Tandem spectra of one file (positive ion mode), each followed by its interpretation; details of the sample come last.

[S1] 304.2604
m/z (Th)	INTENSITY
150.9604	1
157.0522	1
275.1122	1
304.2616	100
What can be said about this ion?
The ion is C18H35NNaO+. This ion alone may not settle the call. Retention 42.7 min.

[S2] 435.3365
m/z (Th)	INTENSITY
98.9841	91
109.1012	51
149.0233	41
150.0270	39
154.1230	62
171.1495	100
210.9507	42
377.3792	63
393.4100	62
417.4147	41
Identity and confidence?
Low-mass fragments fit 171.1495 C9H19N2O+, 154.1230 C9H16NO+, 109.1012 C8H13+. Retention 42.8 min.

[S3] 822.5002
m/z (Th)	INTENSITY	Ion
164.0071	7	C4H3N3NaO3+
219.1748	15	C15H23O+
325.1530	7	C17H22N2NaO3+
368.1586	27	C18H23N3NaO4+
386.1695	16	C18H25N3NaO5+
586.3256	37	C33H45N3NaO5+
601.3494	6
604.3368	14	C33H47N3NaO6+
766.4407	8	C44H61N3NaO7+ (C4H8 lost)
822.5041	100	precursor
What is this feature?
Ion C48H69N3NaO7+, likely [M+Na]+ of C48H69N3O7; structure open. Confidence 0.89. Retention 42.9 min.
Possible structures for C48H69N3O7 [M+Na]+ (probability): CC(C)(C)c1cc(Cn2c(=O)n(Cc3cc(C(C)(C)C)c(O)c(C(C)(C)C)c3)c(=O)n(Cc3cc(C(C)(C)C)c(O)c(C(C)(C)CO)c3)c2=O)cc(C(C)(C)C)c1O (in silico), p=0.07; CC(C)(C)c1cc(Cn2c(=O)n(Cc3cc(C(C)(C)C)c(O)c(C(C)(C)C)c3)c(=O)n(C(O)c3cc(C(C)(C)C)c(O)c(C(C)(C)C)c3)c2=O)cc(C(C)(C)C)c1O (in silico), p=0.04; CC(C)(C)c1cc(Cn2c(=O)n(Cc3cc(C(C)(C)C)c(O)c(C(C)(C)C)c3)c(=O)n(Cc3cc(C(C)(C)C)c(O)c(C(C)(C)C)c3O)c2=O)cc(C(C)(C)C)c1O (in silico), p=0.04; none of these, p=0.85

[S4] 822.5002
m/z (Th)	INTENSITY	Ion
325.1196	10
368.1228	32	C17H19N3NaO5+
382.1145	10	C18H19N2NaO6+•
386.1359	22
586.3363	100
588.3667	6
604.3425	47	C38H47NNaO4+
765.4175	5
766.4827	34	C47H64N3O6+ (CH5NaO lost)
Which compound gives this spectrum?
Ion C48H69N3NaO7+, likely [M+Na]+ of C48H69N3O7; structure open. A better scan would help confirm this. Confidence 0.83. Retention 42.9 min.
Possible structures for C48H69N3O7 [M+Na]+ (probability): CC(C)(C)c1cc(Cn2c(=O)n(Cc3cc(C(C)(C)C)c(O)c(C(C)(C)C)c3)c(=O)n(Cc3cc(C(C)(C)C)c(O)c(C(C)(C)CO)c3)c2=O)cc(C(C)(C)C)c1O (in silico), p=0.05; CC(C)(C)c1cc(Cn2c(=O)n(Cc3cc(C(C)(C)C)c(O)c(C(C)(C)C)c3)c(=O)n(C(O)c3cc(C(C)(C)C)c(O)c(C(C)(C)C)c3)c2=O)cc(C(C)(C)C)c1O (in silico), p=0.03; CC(C)(C)c1cc(Cn2c(=O)n(Cc3cc(C(C)(C)C)c(O)c(C(C)(C)C)c3)c(=O)n(Cc3cc(C(C)(C)C)c(O)c(C(C)(C)C)c3O)c2=O)cc(C(C)(C)C)c1O (in silico), p=0.03; none of these, p=0.89

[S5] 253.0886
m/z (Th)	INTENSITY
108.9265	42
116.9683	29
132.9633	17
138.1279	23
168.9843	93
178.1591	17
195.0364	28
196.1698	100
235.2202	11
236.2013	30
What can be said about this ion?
Unassigned. Retention 42.9 min.

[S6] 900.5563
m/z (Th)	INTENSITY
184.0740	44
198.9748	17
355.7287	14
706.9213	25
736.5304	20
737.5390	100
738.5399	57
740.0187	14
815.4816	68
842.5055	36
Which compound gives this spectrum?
Ion formula probably C47H83NO13P+. This ion alone may not settle the call. Retention 43.0 min.

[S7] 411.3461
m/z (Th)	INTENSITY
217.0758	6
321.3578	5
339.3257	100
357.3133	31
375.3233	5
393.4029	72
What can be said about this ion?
Ion formula probably C25H47O4+. A better scan would help confirm this. Retention 43.6 min.

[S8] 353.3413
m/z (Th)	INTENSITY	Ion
95.0854	71	C7H11+
97.1010	97	C7H13+
109.1012	100	C8H13+
111.1167	62	C8H15+
114.0916	43
116.9683	44
123.1168	44	C9H15+
135.1171	55	C10H15+
149.1328	40	C11H17+
318.3240	40
What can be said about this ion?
Ion C23H45O2+, likely [M+H]+ of C23H44O2; structure open. Confidence 0.81. Retention 43.6 min.

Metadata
Organism: Homo sapiens
Instrument: LTQ Orbitrap Velos
Preparation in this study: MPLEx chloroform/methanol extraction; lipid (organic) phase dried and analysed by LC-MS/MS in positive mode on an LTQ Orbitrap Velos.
Sample: time: 12 hours; method: lipidomics, positive mode; material: Calu-3 2B4 cells; treatment: MERS-CoV delta4b mutant infection
Data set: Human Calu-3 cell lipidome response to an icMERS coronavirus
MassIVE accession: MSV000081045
